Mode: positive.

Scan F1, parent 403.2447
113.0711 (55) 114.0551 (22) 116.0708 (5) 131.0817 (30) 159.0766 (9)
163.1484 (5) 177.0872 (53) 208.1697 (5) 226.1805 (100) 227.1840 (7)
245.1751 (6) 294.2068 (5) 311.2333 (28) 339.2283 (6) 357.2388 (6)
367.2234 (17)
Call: Ion formula probably C19H35N2O7+. Another ion of the same compound would help confirm this. Confidence 0.64. Eluted at 4.6 min.
Peak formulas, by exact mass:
- 367.2234 C19H31N2O5+
- 357.2388 C18H33N2O5+
- 339.2283 C18H31N2O4+
- 311.2333 C17H31N2O3+
- 294.2068 C17H28NO3+
- 245.1751 C13H25O4+
- 226.1805 C13H24NO2+
- 208.1697 C13H22NO+
- 177.0872 C6H13N2O4+
- 163.1484 C12H19+
- 159.0766 C6H11N2O3+
- 131.0817 C5H11N2O2+
- 116.0708 C5H10NO2+
- 114.0551 C5H8NO2+
- 113.0711 C5H9N2O+

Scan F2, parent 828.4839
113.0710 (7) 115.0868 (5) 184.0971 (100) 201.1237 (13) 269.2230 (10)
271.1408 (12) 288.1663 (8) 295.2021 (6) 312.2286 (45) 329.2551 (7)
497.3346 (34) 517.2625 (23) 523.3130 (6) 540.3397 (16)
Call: Low-mass fragments fit 115.0868 C5H11N2O+, 113.0710 C5H9N2O+. No confident formula. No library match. Eluted at 4.6 min.

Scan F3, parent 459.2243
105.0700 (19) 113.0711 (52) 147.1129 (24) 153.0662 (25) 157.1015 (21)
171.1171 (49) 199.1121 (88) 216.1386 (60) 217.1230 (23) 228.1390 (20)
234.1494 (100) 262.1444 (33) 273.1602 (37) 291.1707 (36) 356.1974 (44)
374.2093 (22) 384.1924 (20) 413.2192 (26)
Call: Mass differences fit CH2O2 to 413.2192, C2H5NO2 to 384.1924. Ranked ion formulas (unconfirmed): C23H31N4O6+ 0.62. The first would be C23H30N4O6 as [M+H]+. Under C23H31N4O6+: main product ions: 413.2192 C22H29N4O4+, 384.1924 C21H26N3O4+, 356.1974 C20H26N3O3+, 291.1707 C16H23N2O3+, 273.1602 C16H21N2O2+, 262.1444 C15H20NO3+, 234.1494 C14H20NO2+, 228.1390 C15H18NO+, 217.1230 C14H17O2+, 216.1386 C14H18NO+, 199.1121 C14H15O+, 171.1171 C13H15+, 157.1015 C12H13+, 153.0662 C7H9N2O2+, 147.1129 C6H15N2O2+, 113.0711 C5H9N2O+, 105.0700 C8H9+. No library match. Eluted at 4.6 min.

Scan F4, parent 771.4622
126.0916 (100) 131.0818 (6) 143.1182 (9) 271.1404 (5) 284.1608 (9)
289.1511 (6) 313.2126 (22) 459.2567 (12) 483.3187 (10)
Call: Low-mass fragments fit 143.1182 C7H15N2O+, 126.0916 C7H12NO+. No confident formula. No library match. Eluted at 4.7 min.

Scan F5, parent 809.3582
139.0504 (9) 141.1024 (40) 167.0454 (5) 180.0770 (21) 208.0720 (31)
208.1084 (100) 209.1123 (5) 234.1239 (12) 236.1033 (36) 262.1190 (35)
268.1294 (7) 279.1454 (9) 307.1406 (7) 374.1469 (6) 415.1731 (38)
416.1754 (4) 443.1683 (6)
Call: Low-mass fragments fit 141.1024 C7H13N2O+, 139.0504 C6H7N2O2+. No confident formula. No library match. Eluted at 4.7 min.

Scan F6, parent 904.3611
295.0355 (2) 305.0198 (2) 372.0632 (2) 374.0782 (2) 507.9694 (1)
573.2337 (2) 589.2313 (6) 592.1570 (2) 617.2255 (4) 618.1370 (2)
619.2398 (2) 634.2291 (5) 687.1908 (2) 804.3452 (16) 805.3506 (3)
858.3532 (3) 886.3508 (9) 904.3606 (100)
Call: Mass differences fit H2O to 886.3508, CH2O2 to 858.3532. No confident formula. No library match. Eluted at 4.7 min.

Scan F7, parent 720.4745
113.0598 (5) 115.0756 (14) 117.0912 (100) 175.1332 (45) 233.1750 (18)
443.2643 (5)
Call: Low-mass fragments fit 117.0912 C6H13O2+, 115.0756 C6H11O2+, 113.0598 C6H9O2+. No confident formula. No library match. Eluted at 4.7 min.

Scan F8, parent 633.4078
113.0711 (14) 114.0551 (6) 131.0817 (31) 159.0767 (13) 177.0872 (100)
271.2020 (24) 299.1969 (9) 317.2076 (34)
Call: Low-mass fragments fit 159.0767 C6H11N2O3+, 131.0817 C5H11N2O2+, 114.0551 C5H8NO2+, 113.0711 C5H9N2O+. No confident formula. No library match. Eluted at 4.8 min.

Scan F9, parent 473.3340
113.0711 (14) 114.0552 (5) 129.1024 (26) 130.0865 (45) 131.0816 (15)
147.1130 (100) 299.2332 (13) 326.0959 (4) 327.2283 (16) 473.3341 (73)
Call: Low-mass fragments fit 147.1130 C6H15N2O2+, 131.0816 C5H11N2O2+, 130.0865 C6H12NO2+, 129.1024 C6H13N2O+, 114.0552 C5H8NO2+, 113.0711 C5H9N2O+. Ranked ion formulas (unconfirmed): C23H45N4O6+ 0.37. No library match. Eluted at 4.8 min.

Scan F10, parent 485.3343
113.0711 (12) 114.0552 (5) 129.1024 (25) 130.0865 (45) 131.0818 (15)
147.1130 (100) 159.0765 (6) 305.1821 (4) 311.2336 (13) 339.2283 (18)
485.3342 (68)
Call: Ion formula probably C24H45N4O6+. Confidence 0.54. Eluted at 4.8 min.
Peak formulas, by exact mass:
- 485.3342 C24H45N4O6+ precursor
- 339.2283 C18H31N2O4+
- 311.2336 C17H31N2O3+
- 305.1821 C12H25N4O5+
- 159.0765 C6H11N2O3+
- 147.1130 C6H15N2O2+
- 131.0818 C5H11N2O2+
- 130.0865 C6H12NO2+
- 129.1024 C6H13N2O+
- 114.0552 C5H8NO2+
- 113.0711 C5H9N2O+

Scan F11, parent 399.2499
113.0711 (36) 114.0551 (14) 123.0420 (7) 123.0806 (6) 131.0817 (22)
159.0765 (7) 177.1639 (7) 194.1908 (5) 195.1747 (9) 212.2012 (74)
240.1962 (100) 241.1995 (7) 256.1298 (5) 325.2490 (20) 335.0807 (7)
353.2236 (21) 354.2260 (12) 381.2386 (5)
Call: Ion formula probably C20H35N2O6+. Confidence 0.79. Eluted at 4.9 min.
Peak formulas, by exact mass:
- 381.2386 C20H33N2O5+
- 354.2260 C19H32NO5+
- 325.2490 C18H33N2O3+
- 240.1962 C14H26NO2+
- 212.2012 C13H26NO+
- 195.1747 C13H23O+
- 194.1908 C13H24N+
- 177.1639 C13H21+
- 159.0765 C6H11N2O3+
- 131.0817 C5H11N2O2+
- 123.0806 C8H11O+
- 114.0551 C5H8NO2+
- 113.0711 C5H9N2O+

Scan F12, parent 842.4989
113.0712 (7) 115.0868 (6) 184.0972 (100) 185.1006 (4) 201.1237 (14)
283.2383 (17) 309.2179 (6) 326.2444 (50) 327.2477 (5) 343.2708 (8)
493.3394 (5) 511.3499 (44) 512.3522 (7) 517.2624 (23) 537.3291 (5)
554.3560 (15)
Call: Low-mass fragments fit 115.0868 C5H11N2O+, 113.0712 C5H9N2O+. No confident formula. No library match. Eluted at 4.9 min.

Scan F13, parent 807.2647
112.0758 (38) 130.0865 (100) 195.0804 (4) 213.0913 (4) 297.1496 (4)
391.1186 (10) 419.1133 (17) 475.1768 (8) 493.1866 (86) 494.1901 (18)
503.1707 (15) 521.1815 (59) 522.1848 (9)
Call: Low-mass fragments fit 130.0865 C6H12NO2+, 112.0758 C6H10NO+. No confident formula. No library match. Eluted at 5.0 min.

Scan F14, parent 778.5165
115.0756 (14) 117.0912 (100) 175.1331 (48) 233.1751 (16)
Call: Low-mass fragments fit 117.0912 C6H13O2+, 115.0756 C6H11O2+. No confident formula. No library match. Eluted at 5.0 min.

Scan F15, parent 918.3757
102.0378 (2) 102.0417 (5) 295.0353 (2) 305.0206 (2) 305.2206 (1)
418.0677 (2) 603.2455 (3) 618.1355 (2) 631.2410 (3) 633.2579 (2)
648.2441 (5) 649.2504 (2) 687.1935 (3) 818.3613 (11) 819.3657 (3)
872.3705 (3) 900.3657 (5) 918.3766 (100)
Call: Mass differences fit H2O to 900.3657, CH2O2 to 872.3705. No confident formula. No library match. Eluted at 5.1 min.

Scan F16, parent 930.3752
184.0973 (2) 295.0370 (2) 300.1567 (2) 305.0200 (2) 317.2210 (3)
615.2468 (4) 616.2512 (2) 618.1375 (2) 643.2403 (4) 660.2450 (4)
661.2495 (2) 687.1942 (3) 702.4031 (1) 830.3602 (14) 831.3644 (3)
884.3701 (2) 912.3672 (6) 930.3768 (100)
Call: Mass differences fit H2O to 912.3672, CH2O2 to 884.3701. No confident formula. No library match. Eluted at 5.1 min.

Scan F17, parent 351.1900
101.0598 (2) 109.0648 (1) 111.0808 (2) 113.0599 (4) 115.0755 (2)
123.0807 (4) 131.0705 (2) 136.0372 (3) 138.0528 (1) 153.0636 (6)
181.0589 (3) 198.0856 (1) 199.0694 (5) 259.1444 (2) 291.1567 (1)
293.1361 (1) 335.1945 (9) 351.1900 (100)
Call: Ion C16H28N2NaO5+, likely [M+Na]+ of C16H28N2O5; structure open. Class: Carboxylic acids and derivatives. Another ion of the same compound would help confirm this. Confidence 0.77. Eluted at 5.1 min.
Peak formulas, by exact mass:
- 351.1900 C16H28N2NaO5+ precursor
- 293.1361 C14H22NaO5+
- 291.1567 C15H24NaO4+
- 259.1444 C15H19N2O2+
- 199.0694 C6H12N2NaO4+
- 181.0589 C6H10N2NaO3+
- 153.0636 C5H10N2NaO2+
- 138.0528 C5H9NNaO2+
- 136.0372 C5H7NNaO2+
- 131.0705 C6H11O3+
- 123.0807 C8H11O+
- 115.0755 C6H11O2+
- 113.0599 C6H9O2+
- 111.0808 C7H11O+
- 109.0648 C7H9O+
- 101.0598 C5H9O2+

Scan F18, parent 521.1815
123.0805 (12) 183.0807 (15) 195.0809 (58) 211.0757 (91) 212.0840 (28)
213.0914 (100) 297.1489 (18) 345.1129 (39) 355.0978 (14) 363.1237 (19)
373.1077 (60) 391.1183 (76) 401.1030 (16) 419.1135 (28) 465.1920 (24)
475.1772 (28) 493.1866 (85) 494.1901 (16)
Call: Ion formula probably C29H29O9+. Confidence 0.54. Eluted at 5.1 min.
Chance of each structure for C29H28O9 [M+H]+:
- Jadomycin Abu, CCC1C(=O)OC2c3cc(C)cc(O)c3C3=C(C(=O)c4c(OC5CC(O)C(O)C(C)O5)cccc4C3=O)C12, p=0.18
- none of these, p=0.82
Peak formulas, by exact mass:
- 493.1866 C28H29O8+
- 475.1772 C28H27O7+
- 465.1920 C27H29O7+
- 419.1135 C24H19O7+
- 401.1030 C24H17O6+
- 391.1183 C23H19O6+
- 373.1077 C23H17O5+
- 363.1237 C22H19O5+
- 355.0978 C23H15O4+
- 345.1129 C22H17O4+
- 297.1489 C19H21O3+
- 213.0914 C14H13O2+
- 212.0840 C14H12O2+•
- 211.0757 C14H11O2+
- 195.0809 C14H11O+
- 183.0807 C13H11O+
- 123.0805 C8H11O+

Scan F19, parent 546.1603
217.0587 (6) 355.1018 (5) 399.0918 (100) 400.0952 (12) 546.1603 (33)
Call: Ranked ion formulas (unconfirmed): C26H28NO12+ 0.70. Under C26H28NO12+: main product ions: 399.0918 C17H19O11+, 355.1018 C16H19O9+. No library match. Eluted at 5.2 min.

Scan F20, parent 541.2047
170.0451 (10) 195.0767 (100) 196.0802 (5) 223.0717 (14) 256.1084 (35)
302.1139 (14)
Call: No confident formula. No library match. Eluted at 5.2 min.

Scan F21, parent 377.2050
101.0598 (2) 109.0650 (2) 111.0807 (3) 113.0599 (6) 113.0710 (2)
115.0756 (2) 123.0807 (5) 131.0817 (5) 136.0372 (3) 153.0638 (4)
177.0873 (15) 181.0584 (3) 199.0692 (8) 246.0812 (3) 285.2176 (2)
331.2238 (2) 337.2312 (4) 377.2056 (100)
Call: Low-mass fragments fit 131.0817 C5H11N2O2+, 123.0807 C8H11O+, 115.0756 C6H11O2+, 113.0710 C5H9N2O+, 113.0599 C6H9O2+, 111.0807 C7H11O+, 109.0650 C7H9O+, 101.0598 C5H9O2+. No confident formula. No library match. Eluted at 5.2 min.

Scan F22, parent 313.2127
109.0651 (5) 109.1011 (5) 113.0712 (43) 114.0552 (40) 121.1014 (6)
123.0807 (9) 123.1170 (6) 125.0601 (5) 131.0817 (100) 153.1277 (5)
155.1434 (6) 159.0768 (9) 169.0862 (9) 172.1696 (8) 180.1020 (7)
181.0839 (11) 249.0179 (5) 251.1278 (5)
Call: Ion C16H29N2O4+, likely [M+H]+ of C16H28N2O4; structure open. Confidence 0.82. Eluted at 5.3 min.
Peak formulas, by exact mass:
- 180.1020 C10H14NO2+
- 172.1696 C10H22NO+
- 169.0862 C9H13O3+
- 159.0768 C6H11N2O3+
- 155.1434 C10H19O+
- 153.1277 C10H17O+
- 131.0817 C5H11N2O2+
- 125.0601 C7H9O2+
- 123.1170 C9H15+
- 123.0807 C8H11O+
- 121.1014 C9H13+
- 114.0552 C5H8NO2+
- 113.0712 C5H9N2O+
- 109.1011 C8H13+
- 109.0651 C7H9O+

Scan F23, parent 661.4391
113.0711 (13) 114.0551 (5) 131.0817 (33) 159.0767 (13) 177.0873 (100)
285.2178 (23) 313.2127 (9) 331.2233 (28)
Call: Low-mass fragments fit 131.0817 C5H11N2O2+, 114.0551 C5H8NO2+, 113.0711 C5H9N2O+. No confident formula. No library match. Eluted at 5.3 min.

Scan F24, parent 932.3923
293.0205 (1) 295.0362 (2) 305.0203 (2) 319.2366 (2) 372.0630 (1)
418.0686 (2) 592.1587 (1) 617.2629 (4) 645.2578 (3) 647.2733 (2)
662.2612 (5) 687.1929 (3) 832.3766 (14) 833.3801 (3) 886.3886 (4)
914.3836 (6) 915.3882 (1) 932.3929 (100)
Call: Ion formula probably C46H55N9NaO11+. Confidence 0.56. Eluted at 5.5 min.
Peak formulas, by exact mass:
- 932.3929 C46H55N9NaO11+ precursor
- 914.3836 C46H53N9NaO10+
- 886.3886 C45H53N9NaO9+

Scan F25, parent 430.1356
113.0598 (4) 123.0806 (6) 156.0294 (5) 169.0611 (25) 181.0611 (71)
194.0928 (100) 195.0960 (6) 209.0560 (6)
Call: Low-mass fragments fit 123.0806 C8H11O+. No confident formula. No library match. Eluted at 5.7 min.

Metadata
Species: Streptomyces sp.
MS platform: Q Exactive
This injection: medium: ISP-2 agar; method: C18 reversed phase, positive mode DDA, Q Exactive; material: culture extract; extract: methanol; time: 14 days
Project: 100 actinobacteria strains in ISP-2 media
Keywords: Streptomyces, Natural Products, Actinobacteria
